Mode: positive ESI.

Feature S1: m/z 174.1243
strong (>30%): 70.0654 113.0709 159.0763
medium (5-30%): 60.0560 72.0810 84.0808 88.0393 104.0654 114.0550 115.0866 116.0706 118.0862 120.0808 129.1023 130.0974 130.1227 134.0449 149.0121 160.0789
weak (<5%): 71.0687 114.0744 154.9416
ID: Likely formula C7H15N3O2 ([M+H]+, ion C7H16N3O2+). It comes off at 0.5 min.
Ranked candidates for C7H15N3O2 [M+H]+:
  NIO, CC(=N)NCCCC(N)C(=O)O: 0.10
  not listed: 0.90
Peak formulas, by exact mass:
  70.0654 = C4H8N+ (C3H8N2O2 lost)
  72.0810 = C4H10N+ (C3H6N2O2 lost)
  84.0808 = C5H10N+ (C2H6N2O2 lost)
  88.0393 = C3H6NO2+ (C4H10N2 lost)
  113.0709 = C5H9N2O+ (C2H7NO lost)
  114.0550 = C5H8NO2+ (C2H8N2 lost)
  115.0866 = C5H11N2O+ (C2H5NO lost)
  116.0706 = C5H10NO2+ (C2H6N2 lost)
  118.0862 = C5H12NO2+ (C2H4N2 lost)
  129.1023 = C6H13N2O+ (CH3NO lost)
  130.0974 = C5H12N3O+ (C2H4O lost)

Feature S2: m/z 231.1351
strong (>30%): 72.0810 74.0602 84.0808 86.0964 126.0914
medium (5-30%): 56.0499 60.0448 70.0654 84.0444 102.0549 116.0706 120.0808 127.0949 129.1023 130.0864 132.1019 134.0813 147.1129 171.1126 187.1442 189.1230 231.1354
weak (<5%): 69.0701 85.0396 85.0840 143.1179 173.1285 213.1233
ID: [M+H]+ of C10H18N2O4, probably N,N'-Diacetyl-lysine, CC(=O)NCCCCC(NC(C)=O)C(=O)O. It comes off at 0.6 min.
Ranked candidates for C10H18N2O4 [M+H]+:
  N,N'-Diacetyl-lysine, CC(=O)NCCCCC(NC(C)=O)C(=O)O: 0.72
  not listed: 0.28
Peak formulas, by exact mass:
  56.0499 = C3H6N+ (C7H13NO4 lost)
  60.0448 = C2H6NO+ (C8H13NO3 lost)
  69.0701 = C5H9+ (C5H10N2O4 lost)
  70.0654 = C4H8N+ (C6H11NO4 lost)
  72.0810 = C4H10N+ (C6H9NO4 lost)
  74.0602 = C3H8NO+ (C7H11NO3 lost)
  84.0444 = C4H6NO+ (C6H13NO3 lost)
  84.0808 = C5H10N+ (C5H9NO4 lost)
  85.0396 = C3H5N2O+ (C7H14O3 lost)
  86.0964 = C5H12N+ (C5H7NO4 lost)
  102.0549 = C4H8NO2+ (C6H11NO2 lost)
  116.0706 = C5H10NO2+ (C5H9NO2 lost)
  120.0808 = C8H10N+ (C2H9NO4 lost)
  126.0914 = C7H12NO+ (C3H7NO3 lost)
  129.1023 = C6H13N2O+ (C4H6O3 lost)
  130.0864 = C6H12NO2+ (C4H7NO2 lost)
  132.1019 = C6H14NO2+ (C4H5NO2 lost)
  134.0813 = C5H12NO3+ (C5H7NO lost)
  143.1179 = C7H15N2O+ (C3H4O3 lost)
  147.1129 = C6H15N2O2+ (C4H4O2 lost)
  171.1126 = C8H15N2O2+ (C2H4O2 lost)
  173.1285 = C8H17N2O2+ (C2H2O2 lost)
  187.1442 = C9H19N2O2+ (CO2 lost)
  189.1230 = C8H17N2O3+ (C2H2O lost)
  213.1233 = C10H17N2O3+ (H2O lost)
  231.1354 = precursor

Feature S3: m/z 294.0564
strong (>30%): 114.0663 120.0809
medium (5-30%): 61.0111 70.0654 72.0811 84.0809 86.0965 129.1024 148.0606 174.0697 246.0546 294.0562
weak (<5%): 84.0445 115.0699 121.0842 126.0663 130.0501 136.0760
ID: Small ions: 120.0809 C8H10N+, 86.0965 C5H12N+, 84.0809 C5H10N+, 72.0811 C4H10N+, 70.0654 C4H8N+. Often a marker: 120.0809 (phenylalanine immonium); isomers are possible. Tentative formulas, best first: C8H12N3O9+ (score 0.21, explains 74%). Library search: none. It comes off at 0.7 min.

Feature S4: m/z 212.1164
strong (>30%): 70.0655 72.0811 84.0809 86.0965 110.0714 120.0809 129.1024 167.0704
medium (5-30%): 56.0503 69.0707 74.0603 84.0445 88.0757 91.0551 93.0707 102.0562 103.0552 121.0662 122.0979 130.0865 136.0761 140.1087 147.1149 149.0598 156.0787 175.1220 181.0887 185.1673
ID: Small ions: 136.0761 C8H10NO+, 120.0809 C8H10N+, 103.0552 C8H7+, 93.0707 C7H9+, 91.0551 C7H7+, 88.0757 C4H10NO+, 86.0965 C5H12N+, 84.0809 C5H10N+, 74.0603 C3H8NO+, 72.0811 C4H10N+, 70.0655 C4H8N+, 69.0707 C5H9+, 56.0503 C3H6N+. Often a marker: 136.0761 (tyrosine immonium), 120.0809 (phenylalanine immonium), 86.0965 (leucine or isoleucine immonium); isomers are possible. No formula scored well. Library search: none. It comes off at 1.0 min.

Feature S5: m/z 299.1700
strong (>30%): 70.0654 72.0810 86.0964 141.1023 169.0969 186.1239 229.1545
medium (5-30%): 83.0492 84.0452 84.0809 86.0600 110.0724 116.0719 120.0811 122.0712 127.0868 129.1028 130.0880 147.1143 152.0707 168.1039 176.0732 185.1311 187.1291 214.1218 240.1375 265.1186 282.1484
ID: Small ions: 129.1028 C6H13N2O+, 120.0811 C8H10N+, 86.0964 C5H12N+, 86.0600 C4H8NO+, 84.0809 C5H10N+, 84.0452 C4H6NO+, 72.0810 C4H10N+, 70.0654 C4H8N+. Often a marker: 86.0964 (leucine or isoleucine immonium), 70.0654 (proline immonium); isomers are possible. No formula scored well. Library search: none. It comes off at 1.3 min.

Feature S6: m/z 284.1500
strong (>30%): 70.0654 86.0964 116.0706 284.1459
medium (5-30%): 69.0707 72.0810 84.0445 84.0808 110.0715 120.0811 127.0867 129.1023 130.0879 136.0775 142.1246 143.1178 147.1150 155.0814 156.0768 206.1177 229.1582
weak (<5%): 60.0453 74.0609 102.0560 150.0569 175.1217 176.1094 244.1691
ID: Tentative formulas, best first: C14H22NO5+ (score 0.62, explains 54%). If right, neutral C14H21NO5, [M+H]+. Under C14H22NO5+: assigned ions: 206.1177 C12H16NO2+, 120.0811 C8H10N+, 116.0706 C5H10NO2+, 102.0560 C4H8NO2+, 86.0964 C5H12N+, 84.0808 C5H10N+, 84.0445 C4H6NO+, 74.0609 C3H8NO+, 72.0810 C4H10N+, 70.0654 C4H8N+, 69.0707 C5H9+, 60.0453 C2H6NO+. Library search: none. It comes off at 1.6 min.

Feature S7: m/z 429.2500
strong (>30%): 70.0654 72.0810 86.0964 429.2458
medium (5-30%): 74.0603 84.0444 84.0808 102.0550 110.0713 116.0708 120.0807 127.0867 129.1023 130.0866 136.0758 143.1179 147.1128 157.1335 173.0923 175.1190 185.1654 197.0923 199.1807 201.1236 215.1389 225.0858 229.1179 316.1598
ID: Small ions: 147.1128 C6H15N2O2+, 130.0866 C6H12NO2+, 120.0807 C8H10N+, 116.0708 C5H10NO2+, 102.0550 C4H8NO2+, 86.0964 C5H12N+, 84.0808 C5H10N+, 84.0444 C4H6NO+, 74.0603 C3H8NO+, 72.0810 C4H10N+, 70.0654 C4H8N+. Often a marker: 86.0964 (leucine or isoleucine immonium), 84.0808 (lysine or pipecolate immonium), 70.0654 (proline immonium); isomers are possible. Tentative formulas, best first: C23H33N4O4+ (score 0.14, explains 96%). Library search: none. It comes off at 1.9 min.

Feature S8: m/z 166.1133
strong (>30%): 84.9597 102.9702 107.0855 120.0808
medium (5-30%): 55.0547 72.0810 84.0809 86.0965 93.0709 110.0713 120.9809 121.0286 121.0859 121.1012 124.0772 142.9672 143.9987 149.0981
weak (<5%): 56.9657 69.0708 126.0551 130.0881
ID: No formula scored well. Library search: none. It comes off at 1.9 min.

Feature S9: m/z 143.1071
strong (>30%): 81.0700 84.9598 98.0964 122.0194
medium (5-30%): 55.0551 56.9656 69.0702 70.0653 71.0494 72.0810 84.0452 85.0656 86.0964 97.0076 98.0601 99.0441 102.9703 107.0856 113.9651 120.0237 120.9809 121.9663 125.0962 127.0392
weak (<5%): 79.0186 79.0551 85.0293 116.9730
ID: Likely formula C8H14O2 ([M+H]+, ion C8H15O2+). Much of the strong signal is not assigned to this ion. It comes off at 2.2 min.

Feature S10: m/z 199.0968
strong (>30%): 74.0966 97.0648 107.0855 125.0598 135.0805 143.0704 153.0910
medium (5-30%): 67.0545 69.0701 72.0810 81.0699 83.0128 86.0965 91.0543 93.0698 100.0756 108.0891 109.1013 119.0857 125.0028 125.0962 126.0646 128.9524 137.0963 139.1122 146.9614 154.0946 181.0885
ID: Losses from the precursor: CH2O2 to 153.0910, CH2O2 + H2O to 135.0805, C2H2O3 to 125.0962. Small ions: 139.1122 C9H15O+, 119.0857 C9H11+, 109.1013 C8H13+, 107.0855 C8H11+, 93.0698 C7H9+, 91.0543 C7H7+, 83.0128 C4H3O2+, 81.0699 C6H9+, 69.0701 C5H9+, 67.0545 C5H7+. No formula scored well. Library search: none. It comes off at 2.4 min.

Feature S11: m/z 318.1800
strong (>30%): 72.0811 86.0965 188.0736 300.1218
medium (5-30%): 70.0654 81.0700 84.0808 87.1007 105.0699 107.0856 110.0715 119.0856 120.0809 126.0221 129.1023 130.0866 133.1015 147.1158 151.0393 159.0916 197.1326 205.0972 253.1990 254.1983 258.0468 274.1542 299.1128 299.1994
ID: Best ion formula, uncertain: C17H24N3O3+. It comes off at 2.5 min.
Peak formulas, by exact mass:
  70.0654 = C4H8N+
  72.0811 = C4H10N+
  81.0700 = C6H9+
  84.0808 = C5H10N+
  86.0965 = C5H12N+
  105.0699 = C8H9+
  107.0856 = C8H11+
  110.0715 = C5H8N3+
  119.0856 = C9H11+ (C8H13N3O3 lost)
  120.0809 = C8H10N+ (C9H14N2O3 lost)
  129.1023 = C6H13N2O+ (C11H11NO2 lost)
  130.0866 = C6H12NO2+ (C11H12N2O lost)
  133.1015 = C10H13+ (C7H11N3O3 lost)
  151.0393 = C8H7O3+ (C9H17N3 lost)
  159.0916 = C10H11N2+ (C7H13NO3 lost)
  197.1326 = C15H17+ (C2H7N3O3 lost)
  205.0972 = C11H13N2O2+ (C6H11NO lost)
  274.1542 = C15H20N3O2+ (C2H4O lost)

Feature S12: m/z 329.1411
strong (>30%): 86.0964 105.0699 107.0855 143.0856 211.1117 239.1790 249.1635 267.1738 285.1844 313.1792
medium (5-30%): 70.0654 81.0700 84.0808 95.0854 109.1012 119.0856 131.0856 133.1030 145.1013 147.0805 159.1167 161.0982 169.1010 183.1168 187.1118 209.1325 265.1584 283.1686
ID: Small ions: 169.1010 C13H13+, 159.1167 C12H15+, 145.1013 C11H13+, 143.0856 C11H11+, 131.0856 C10H11+, 119.0856 C9H11+, 109.1012 C8H13+, 107.0855 C8H11+, 105.0699 C8H9+, 95.0854 C7H11+, 86.0964 C5H12N+, 84.0808 C5H10N+, 81.0700 C6H9+, 70.0654 C4H8N+. Often a marker: 86.0964 (leucine or isoleucine immonium), 84.0808 (lysine or pipecolate immonium), 70.0654 (proline immonium); isomers are possible. No formula scored well. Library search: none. It comes off at 2.7 min.

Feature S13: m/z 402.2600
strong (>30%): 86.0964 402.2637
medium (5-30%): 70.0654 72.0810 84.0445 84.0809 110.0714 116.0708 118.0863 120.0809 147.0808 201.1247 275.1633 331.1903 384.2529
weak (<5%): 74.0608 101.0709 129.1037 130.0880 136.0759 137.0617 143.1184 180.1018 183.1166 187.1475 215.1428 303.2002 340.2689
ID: Tentative formulas, best first: C19H36N3O6+ (score 0.63, explains 88%). If right, neutral C19H35N3O6, [M+H]+. Under C19H36N3O6+: peaks explained: 275.1633 C17H23O3+, 215.1428 C15H19O+, 201.1247 C9H17N2O3+, 187.1475 C14H19+, 183.1166 C14H15+, 180.1018 C10H14NO2+, 147.0808 C10H11O+, 143.1184 C7H15N2O+, 136.0759 C8H10NO+, 120.0809 C8H10N+, 118.0863 C5H12NO2+, 116.0708 C5H10NO2+, 110.0714 C5H8N3+, 101.0709 C4H9N2O+, 86.0964 C5H12N+, 84.0809 C5H10N+, 84.0445 C4H6NO+, 74.0608 C3H8NO+, 72.0810 C4H10N+, 70.0654 C4H8N+. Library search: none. It comes off at 2.8 min.

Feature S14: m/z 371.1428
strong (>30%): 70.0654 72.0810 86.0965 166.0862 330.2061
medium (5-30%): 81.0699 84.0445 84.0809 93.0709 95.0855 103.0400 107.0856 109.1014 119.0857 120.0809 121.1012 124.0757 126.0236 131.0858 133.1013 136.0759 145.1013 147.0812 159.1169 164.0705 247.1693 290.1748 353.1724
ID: Small ions: 159.1169 C12H15+, 145.1013 C11H13+, 133.1013 C10H13+, 131.0858 C10H11+, 121.1012 C9H13+, 120.0809 C8H10N+, 119.0857 C9H11+, 109.1014 C8H13+, 107.0856 C8H11+, 103.0400 C4H7O3+, 95.0855 C7H11+, 93.0709 C7H9+, 86.0965 C5H12N+, 84.0809 C5H10N+, 84.0445 C4H6NO+, 81.0699 C6H9+, 72.0810 C4H10N+, 70.0654 C4H8N+. Often a marker: 120.0809 (phenylalanine immonium), 86.0965 (leucine or isoleucine immonium), 84.0809 (lysine or pipecolate immonium); isomers are possible. Tentative formulas, best first: C14H24N2NaO8+ (score 0.14, explains 81%); C20H23N2O3S+ (score 0.14, explains 81%). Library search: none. It comes off at 2.9 min.

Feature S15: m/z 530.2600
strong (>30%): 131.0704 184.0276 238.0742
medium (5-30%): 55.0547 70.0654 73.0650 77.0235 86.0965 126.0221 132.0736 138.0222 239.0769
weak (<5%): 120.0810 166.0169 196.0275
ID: Small ions: 86.0965 C5H12N+, 77.0235 C2H5O3+, 70.0654 C4H8N+, 55.0547 C4H7+. No formula scored well. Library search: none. It comes off at 3.1 min.

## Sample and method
Organism: Mus musculus
MS platform: Q Exactive
Study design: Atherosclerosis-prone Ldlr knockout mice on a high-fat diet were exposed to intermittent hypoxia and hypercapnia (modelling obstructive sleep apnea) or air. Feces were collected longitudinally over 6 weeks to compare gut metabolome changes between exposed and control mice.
Genotype: Ldlr knockout
Time: age 11.5 weeks
Medium: high-fat diet
Health: healthy
Method: RPLC positive mode Q Exactive
Material: feces
Treatment: air (control)
Study: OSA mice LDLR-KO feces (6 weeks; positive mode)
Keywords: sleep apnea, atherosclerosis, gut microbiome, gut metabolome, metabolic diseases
